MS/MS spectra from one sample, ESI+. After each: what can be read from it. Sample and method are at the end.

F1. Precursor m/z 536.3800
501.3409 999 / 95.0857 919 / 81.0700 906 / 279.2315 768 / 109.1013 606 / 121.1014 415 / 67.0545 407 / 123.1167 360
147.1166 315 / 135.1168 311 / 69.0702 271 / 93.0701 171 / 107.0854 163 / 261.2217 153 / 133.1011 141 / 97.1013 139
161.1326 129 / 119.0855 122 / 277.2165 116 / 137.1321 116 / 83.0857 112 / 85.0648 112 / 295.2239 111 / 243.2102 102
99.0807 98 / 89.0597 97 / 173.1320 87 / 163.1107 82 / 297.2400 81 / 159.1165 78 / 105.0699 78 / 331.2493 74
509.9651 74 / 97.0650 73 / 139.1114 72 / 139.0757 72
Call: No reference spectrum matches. Ranked ion formulas (unconfirmed): C27H54NO9+ 0.34. Fragments with one fitting formula: 173.1320 C13H17+, 161.1326 C12H17+, 159.1165 C12H15+, 147.1166 C11H15+, 137.1321 C10H17+, 135.1168 C10H15+, 133.1011 C10H13+, 123.1167 C9H15+, 121.1014 C9H13+, 119.0855 C9H11+, 109.1013 C8H13+, 107.0854 C8H11+, 105.0699 C8H9+, 99.0807 C6H11O+, 97.1013 C7H13+, 97.0650 C6H9O+, 95.0857 C7H11+, 93.0701 C7H9+, 89.0597 C4H9O2+, 83.0857 C6H11+, 81.0700 C6H9+, 69.0702 C5H9+, 67.0545 C5H7+. Retention time: 3.3 min.

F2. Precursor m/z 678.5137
293.2107 999 <C18H29O3+> / 279.2315 938 <C18H31O2+> / 81.0700 764 <C6H9+> / 275.2001 704 <C18H27O2+> / 643.4777 692 <C36H67O9+ (loss of H2O + NH3)> / 95.0855 655 <C7H11+> / 297.2418 482 <C18H33O3+> / 109.1011 475 <C8H13+>
311.2213 469 <C18H31O4+> / 67.0546 355 <C5H7+> / 121.1012 341 <C9H13+> / 147.1166 299 <C11H15+> / 261.2209 291 <C18H29O+> / 123.1166 289 <C9H15+> / 135.1166 230 <C10H15+> / 119.0855 184 <C9H11+>
133.1010 177 <C10H13+> / 83.0856 173 <C6H11+> / 93.0699 160 <C7H9+> / 107.0855 158 <C8H11+> / 145.1016 151 <C11H13+> / 161.1332 143 <C12H17+> / 69.0702 142 <C5H9+> / 163.1116 128 <C11H15O+>
149.1326 122 <C11H17+> / 135.0808 115 <C9H11O+> / 97.1014 113 <C7H13+> / 149.0960 113 <C10H13O+> / 257.1905 112 <C18H25O+> / 131.0855 110 <C10H11+> / 159.1168 110 <C12H15+> / 173.1326 103 <C13H17+>
276.2043 93 / 137.1327 92 <C10H17+> / 91.0543 90 <C7H7+> / 644.4808 89
Call: Ion C36H72NO10+, likely [2M+NH4]+ of C18H34O5; structure open. Another ion of the same compound would help confirm this. Confidence 0.79. Retention time: 3.9 min.

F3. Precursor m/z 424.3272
279.2320 999 <C18H31O2+ (loss of C3H15NO5)> / 95.0853 362 <C7H11+> / 297.2419 309 <C18H33O3+ (loss of C3H13NO4)> / 81.0702 297 <C6H9+> / 261.2219 273 <C18H29O+ (loss of C3H17NO6)> / 109.1012 210 <C8H13+> / 123.1174 175 <C9H15+> / 121.1016 90 <C9H13+>
133.1008 89 <C10H13+> / 67.0546 72 <C5H7+> / 71.0496 67 <C4H7O+> / 119.0862 64 <C9H11+> / 135.1166 63 <C10H15+> / 59.0496 58 <C3H7O+> / 69.0703 58 <C5H9+> / 137.1322 57 <C10H17+>
91.0547 56 <C7H7+> / 165.1278 54 <C11H17O+> / 173.1171 50 <C9H17O3+> / 51.9685 46 / 159.1175 46 <C12H15+> / 58.0655 45 <C3H8N+> / 68.9102 42 / 59.0013 42
Call: Best ion formula, uncertain: C21H46NO7+. Another ion of the same compound would help confirm this. Confidence 0.87. Retention time: 2.9 min.

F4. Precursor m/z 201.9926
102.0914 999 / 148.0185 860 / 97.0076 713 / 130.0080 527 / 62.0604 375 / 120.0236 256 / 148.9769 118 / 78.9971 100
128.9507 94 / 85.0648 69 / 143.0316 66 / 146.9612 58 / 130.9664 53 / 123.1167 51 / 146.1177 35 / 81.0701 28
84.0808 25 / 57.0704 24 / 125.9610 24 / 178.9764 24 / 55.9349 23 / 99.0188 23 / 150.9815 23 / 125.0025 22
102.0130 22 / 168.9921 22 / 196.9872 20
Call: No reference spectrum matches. No confident formula. Retention time: 0.2 min.

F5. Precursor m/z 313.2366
277.2159 999 <C18H29O2+ (loss of 2 H2O)> / 81.0701 927 <C6H9+> / 95.0856 841 <C7H11+> / 135.1169 776 <C10H15+ (loss of C8H18O4)> / 67.0546 674 <C5H7+> / 121.1012 665 <C9H13+ (loss of C9H20O4)> / 93.0700 621 <C7H9+> / 107.0855 587 <C8H11+>
83.0857 533 <C6H11+> / 295.2267 500 <C18H31O3+ (loss of H2O)> / 259.2053 419 <C18H27O+ (loss of 3 H2O)> / 109.1015 414 <C8H13+> / 133.1008 399 <C10H13+ (loss of C8H20O4)> / 69.0703 344 <C5H9+> / 149.1325 335 <C11H17+ (loss of C7H16O4)> / 79.0545 334 <C6H7+>
97.1013 328 <C7H13+> / 119.0855 309 <C9H11+ (loss of C9H22O4)> / 125.0962 279 <C8H13O+ (loss of C10H20O3)> / 111.0804 274 <C7H11O+> / 123.1167 270 <C9H15+ (loss of C9H18O4)> / 147.1168 252 <C11H15+ (loss of C7H18O4)> / 241.1952 241 <C18H25+ (loss of H8O4)> / 91.0542 237 <C7H7+>
105.0699 236 <C8H9+> / 248.9003 234 / 55.0547 206 <C4H7+> / 159.1168 192 <C12H15+ (loss of C6H18O4)> / 149.0598 178 <C9H9O2+ (loss of C9H24O2)> / 161.1321 160 <C12H17+ (loss of C6H16O4)> / 145.1013 157 <C11H13+ (loss of C7H20O4)> / 175.1483 148
313.2344 147 <C18H33O4+ precursor> / 137.0961 142 <C9H13O+ (loss of C9H20O3)> / 139.1117 138 <C9H15O+ (loss of C9H18O3)> / 156.0768 138
Call: Tentatively the lipid FA 18:1;O3 (C18H34O5, [M+H-H2O]+). Confidence 0.50. Retention time: 2.7 min.

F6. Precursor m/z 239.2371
89.0598 999 / 81.0701 490 <C6H9+ (loss of C10H22O)> / 95.0858 414 <C7H11+ (loss of C9H20O)> / 133.0865 366 / 123.1169 275 <C9H15+ (loss of C7H16O)> / 109.1014 269 <C8H13+ (loss of C8H18O)> / 69.0703 228 <C5H9+ (loss of C11H22O)> / 71.0496 215 <C4H7O+ (loss of C12H24)>
97.1015 184 <C7H13+ (loss of C9H18O)> / 195.1225 184 / 73.0286 170 / 83.0857 105 <C6H11+ (loss of C10H20O)> / 67.0547 99 <C5H7+ (loss of C11H24O)> / 57.0704 82 <C4H9+ (loss of C12H22O)> / 151.1118 78 / 107.0856 71 <C8H11+ (loss of C8H20O)>
221.1543 67 / 194.1907 61 / 129.9701 52 / 71.0048 52 / 55.0549 51 <C4H7+ (loss of C12H24O)> / 121.9388 51 / 133.9574 51 / 192.2260 49
119.0858 46 / 120.8863 45
Call: Best ion formula, uncertain: C16H31O+. Confidence 0.86. Retention time: 3.3 min.

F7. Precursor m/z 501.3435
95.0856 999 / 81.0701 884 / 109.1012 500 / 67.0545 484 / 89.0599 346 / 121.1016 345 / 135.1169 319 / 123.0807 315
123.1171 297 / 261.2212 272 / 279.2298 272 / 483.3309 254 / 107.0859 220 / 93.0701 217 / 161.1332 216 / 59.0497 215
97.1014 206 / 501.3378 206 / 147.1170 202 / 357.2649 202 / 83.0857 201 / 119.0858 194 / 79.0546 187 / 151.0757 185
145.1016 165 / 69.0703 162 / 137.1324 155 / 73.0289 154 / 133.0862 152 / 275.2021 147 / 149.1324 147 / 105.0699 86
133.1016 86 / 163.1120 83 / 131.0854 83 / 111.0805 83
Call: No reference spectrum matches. Ranked ion formulas (unconfirmed): C27H49O8+ 0.70. The first would be C27H48O8 as [M+H]+. Under C27H49O8+: fragment formulas: 483.3309 C27H47O7+, 357.2649 C20H37O5+, 275.2021 C18H27O2+, 261.2212 C18H29O+, 163.1120 C11H15O+, 161.1332 C12H17+, 151.0757 C9H11O2+, 149.1324 C11H17+, 147.1170 C11H15+, 145.1016 C11H13+, 137.1324 C10H17+, 135.1169 C10H15+, 133.1016 C10H13+, 131.0854 C10H11+, 123.1171 C9H15+, 123.0807 C8H11O+, 121.1016 C9H13+, 119.0858 C9H11+, 111.0805 C7H11O+, 109.1012 C8H13+, 107.0859 C8H11+, 105.0699 C8H9+, 97.1014 C7H13+, 95.0856 C7H11+, 93.0701 C7H9+, 83.0857 C6H11+, 81.0701 C6H9+, 79.0546 C6H7+, 73.0289 C3H5O2+, 69.0703 C5H9+, 67.0545 C5H7+, 59.0497 C3H7O+. Retention time: 3.3 min.

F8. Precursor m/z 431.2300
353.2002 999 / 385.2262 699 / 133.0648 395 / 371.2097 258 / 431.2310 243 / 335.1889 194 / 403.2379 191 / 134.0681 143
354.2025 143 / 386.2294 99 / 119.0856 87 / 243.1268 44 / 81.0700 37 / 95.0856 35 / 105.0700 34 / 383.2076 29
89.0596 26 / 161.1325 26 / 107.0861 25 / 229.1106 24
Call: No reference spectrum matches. No confident formula. Neutral losses: CH2O2 to 385.2262, C2H4O2 to 371.2097. Fragments with one fitting formula: 119.0856 C9H11+. Retention time: 3.5 min.

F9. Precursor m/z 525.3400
525.3393 999 <C27H50NaO8+ precursor> / 177.0546 249 <C10H9O3+> / 81.0701 52 <C6H9+> / 109.1014 50 <C8H13+> / 173.8576 41 / 68.0069 38
Call: Best ion formula, uncertain: C27H50NaO8+. Another ion of the same compound would help confirm this. Confidence 0.72. Retention time: 4.0 min.

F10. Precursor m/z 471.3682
95.0855 999 <C7H11+> / 81.0700 981 <C6H9+> / 471.3685 623 <C27H51O6+ precursor> / 109.1012 498 <C8H13+> / 121.1011 473 <C9H13+> / 67.0546 455 <C5H7+> / 69.0702 349 <C5H9+> / 279.2310 320 <C18H31O2+ (loss of C9H20O4)>
93.0700 289 <C7H9+> / 135.1169 277 <C10H15+> / 123.1169 250 <C9H15+> / 261.2212 212 / 107.0855 206 <C8H11+> / 79.0543 201 <C6H7+> / 97.1012 194 <C7H13+> / 161.1325 186 <C12H17+>
139.1114 180 <C9H15O+> / 83.0857 178 <C6H11+> / 119.0856 176 <C9H11+> / 147.1167 166 <C11H15+> / 133.1013 163 <C10H13+> / 55.0546 147 <C4H7+> / 71.0496 119 <C4H7O+> / 97.0645 117 <C6H9O+>
149.1327 108 <C11H17+> / 91.0543 108 <C7H7+> / 85.0650 101 <C5H9O+> / 159.1172 96 <C12H15+> / 173.1326 95 <C13H17+> / 145.1016 94 <C11H13+> / 187.1485 94 <C14H19+> / 137.1326 93 <C10H17+>
243.2106 88 <C18H27+> / 105.0700 85 <C8H9+> / 83.0493 68 <C5H7O+> / 157.1227 65 <C9H17O2+>
Call: Ion C27H51O6+, likely [M+H]+ of C27H50O6; structure open. Confidence 0.76. Retention time: 3.8 min.

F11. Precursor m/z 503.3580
279.2317 999 <C18H31O2+> / 95.0856 893 <C7H11+> / 81.0701 816 <C6H9+> / 485.3473 682 <C27H49O7+ (loss of H2O)> / 109.1012 524 <C8H13+> / 261.2211 407 <C18H29O+> / 67.0546 372 <C5H7+> / 123.1169 357 <C9H15+>
121.1012 294 <C9H13+> / 297.2417 294 <C18H33O3+> / 97.1012 282 <C7H13+> / 125.0961 268 <C8H13O+> / 107.0855 260 <C8H11+> / 161.1326 258 <C12H17+> / 135.1170 249 <C10H15+> / 147.1168 218 <C11H15+>
83.0857 200 <C6H11+> / 189.1121 182 <C9H17O4+> / 137.1327 173 <C10H17+> / 93.0700 171 <C7H9+> / 69.0702 161 <C5H9+> / 243.2111 158 <C18H27+> / 133.1011 141 <C10H13+> / 280.2341 141
486.3513 131 / 119.0854 128 <C9H11+> / 179.1429 117 <C12H19O+> / 173.1327 112 <C13H17+> / 149.1323 111 <C11H17+> / 165.1274 108 <C11H17O+> / 153.0918 107 <C9H13O2+> / 71.0495 102 <C4H7O+>
55.0547 97 <C4H7+> / 79.0544 92 <C6H7+> / 105.0700 80 <C8H9+> / 85.0649 79 <C5H9O+>
Call: Ion C27H51O8+, likely [M+H]+ of C27H50O8; structure open. Confidence 0.71. Retention time: 3.7 min.

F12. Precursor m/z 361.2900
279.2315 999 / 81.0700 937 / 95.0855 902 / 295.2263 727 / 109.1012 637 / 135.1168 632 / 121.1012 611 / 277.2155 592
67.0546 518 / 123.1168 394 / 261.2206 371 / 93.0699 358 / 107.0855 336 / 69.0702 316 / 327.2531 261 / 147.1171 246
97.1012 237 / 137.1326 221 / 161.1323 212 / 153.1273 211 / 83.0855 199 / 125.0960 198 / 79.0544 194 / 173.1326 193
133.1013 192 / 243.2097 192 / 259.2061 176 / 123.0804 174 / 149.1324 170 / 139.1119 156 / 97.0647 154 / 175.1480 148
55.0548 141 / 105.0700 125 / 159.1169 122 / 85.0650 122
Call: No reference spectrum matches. No confident formula. Fragments with one fitting formula: 173.1326 C13H17+, 161.1323 C12H17+, 159.1169 C12H15+, 149.1324 C11H17+, 147.1171 C11H15+, 137.1326 C10H17+, 135.1168 C10H15+, 133.1013 C10H13+, 123.1168 C9H15+, 121.1012 C9H13+, 109.1012 C8H13+, 107.0855 C8H11+, 105.0700 C8H9+, 97.1012 C7H13+, 95.0855 C7H11+, 93.0699 C7H9+, 85.0650 C5H9O+, 83.0855 C6H11+, 81.0700 C6H9+, 79.0544 C6H7+, 69.0702 C5H9+, 67.0546 C5H7+, 55.0548 C4H7+. Retention time: 3.7 min.

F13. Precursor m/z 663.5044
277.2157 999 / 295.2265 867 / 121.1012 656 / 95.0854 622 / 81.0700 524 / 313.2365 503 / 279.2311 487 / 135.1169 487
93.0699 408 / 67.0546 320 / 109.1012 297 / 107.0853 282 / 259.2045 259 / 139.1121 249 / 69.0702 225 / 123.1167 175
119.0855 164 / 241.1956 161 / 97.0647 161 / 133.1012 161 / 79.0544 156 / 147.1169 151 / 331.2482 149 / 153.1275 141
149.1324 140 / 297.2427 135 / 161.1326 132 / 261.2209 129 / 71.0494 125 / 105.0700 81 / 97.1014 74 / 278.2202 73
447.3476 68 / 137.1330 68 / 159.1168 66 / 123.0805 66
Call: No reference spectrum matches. Ranked ion formulas (unconfirmed): C36H71O10+ 0.51. The first would be C36H70O10 as [M+H]+. Under C36H71O10+: main product ions: 331.2482 C18H35O5+, 313.2365 C18H33O4+, 297.2427 C18H33O3+, 295.2265 C18H31O3+, 279.2311 C18H31O2+, 277.2157 C18H29O2+, 261.2209 C18H29O+, 259.2045 C18H27O+, 241.1956 C18H25+, 161.1326 C12H17+, 159.1168 C12H15+, 153.1275 C10H17O+, 149.1324 C11H17+, 147.1169 C11H15+, 139.1121 C9H15O+, 137.1330 C10H17+, 135.1169 C10H15+, 133.1012 C10H13+, 123.1167 C9H15+, 123.0805 C8H11O+, 121.1012 C9H13+, 119.0855 C9H11+, 109.1012 C8H13+, 107.0853 C8H11+, 105.0700 C8H9+, 97.1014 C7H13+, 97.0647 C6H9O+, 95.0854 C7H11+, 93.0699 C7H9+, 81.0700 C6H9+, 79.0544 C6H7+, 71.0494 C4H7O+, 69.0702 C5H9+, 67.0546 C5H7+. Retention time: 3.6 min.

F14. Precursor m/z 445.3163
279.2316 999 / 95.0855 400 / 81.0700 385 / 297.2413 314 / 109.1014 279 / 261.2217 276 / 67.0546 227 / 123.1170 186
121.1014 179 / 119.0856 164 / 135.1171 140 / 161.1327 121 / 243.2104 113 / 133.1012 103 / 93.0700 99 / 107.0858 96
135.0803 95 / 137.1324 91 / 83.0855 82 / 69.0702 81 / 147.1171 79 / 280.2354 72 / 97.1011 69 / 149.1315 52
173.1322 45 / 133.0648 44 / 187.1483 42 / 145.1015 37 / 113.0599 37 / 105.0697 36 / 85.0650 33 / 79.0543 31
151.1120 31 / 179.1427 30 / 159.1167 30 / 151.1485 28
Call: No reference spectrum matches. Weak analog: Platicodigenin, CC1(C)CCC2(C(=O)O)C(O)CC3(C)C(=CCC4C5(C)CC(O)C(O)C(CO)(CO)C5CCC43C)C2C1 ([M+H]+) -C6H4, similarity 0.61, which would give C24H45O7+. Ranked ion formulas (unconfirmed): C24H45O7+ 0.62; C25H41N4O3+ 0.15. The first would be C24H44O7 as [M+H]+. Under C24H45O7+: fragments: 297.2413 C18H33O3+, 279.2316 C18H31O2+, 243.2104 C18H27+, 187.1483 C14H19+, 173.1322 C13H17+, 161.1327 C12H17+, 147.1171 C11H15+, 137.1324 C10H17+, 135.1171 C10H15+, 135.0803 C9H11O+, 133.1012 C10H13+, 133.0648 C9H9O+, 123.1170 C9H15+, 121.1014 C9H13+, 119.0856 C9H11+, 109.1014 C8H13+, 107.0858 C8H11+, 97.1011 C7H13+, 95.0855 C7H11+, 93.0700 C7H9+, 83.0855 C6H11+, 81.0700 C6H9+, 69.0702 C5H9+, 67.0546 C5H7+. Retention time: 3.8 min.

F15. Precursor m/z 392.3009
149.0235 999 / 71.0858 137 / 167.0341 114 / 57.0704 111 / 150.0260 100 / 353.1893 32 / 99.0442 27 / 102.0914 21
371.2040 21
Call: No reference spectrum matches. No confident formula. Fragments with one fitting formula: 71.0858 C5H11+, 57.0704 C4H9+. Retention time: 3.0 min.

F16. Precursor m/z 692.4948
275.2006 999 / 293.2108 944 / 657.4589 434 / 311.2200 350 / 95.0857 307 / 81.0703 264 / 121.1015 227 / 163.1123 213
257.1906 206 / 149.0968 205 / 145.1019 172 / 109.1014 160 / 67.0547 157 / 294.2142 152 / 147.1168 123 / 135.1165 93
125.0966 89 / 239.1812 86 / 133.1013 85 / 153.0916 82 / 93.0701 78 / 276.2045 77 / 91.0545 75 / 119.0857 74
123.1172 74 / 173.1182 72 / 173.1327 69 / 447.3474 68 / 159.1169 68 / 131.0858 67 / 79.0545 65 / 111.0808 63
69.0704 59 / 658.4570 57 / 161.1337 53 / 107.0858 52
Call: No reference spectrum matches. No confident formula. Neutral losses: H2O + NH3 to 657.4589. Fragments with one fitting formula: 173.1327 C13H17+, 173.1182 C9H17O3+, 163.1123 C11H15O+, 159.1169 C12H15+, 149.0968 C10H13O+, 147.1168 C11H15+, 145.1019 C11H13+, 135.1165 C10H15+, 133.1013 C10H13+, 131.0858 C10H11+, 125.0966 C8H13O+, 123.1172 C9H15+, 121.1015 C9H13+, 119.0857 C9H11+, 111.0808 C7H11O+, 109.1014 C8H13+, 107.0858 C8H11+, 95.0857 C7H11+, 93.0701 C7H9+, 91.0545 C7H7+, 81.0703 C6H9+, 79.0545 C6H7+, 69.0704 C5H9+, 67.0547 C5H7+. Retention time: 3.8 min.

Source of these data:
Source given for the study: environmental samples
Acquired on: Q Exactive
Study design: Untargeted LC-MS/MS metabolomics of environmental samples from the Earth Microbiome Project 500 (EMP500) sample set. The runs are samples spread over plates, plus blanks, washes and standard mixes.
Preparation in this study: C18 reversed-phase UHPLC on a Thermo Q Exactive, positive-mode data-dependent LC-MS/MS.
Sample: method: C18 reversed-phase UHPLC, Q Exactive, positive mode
Study: EMP 500 Metabolomics
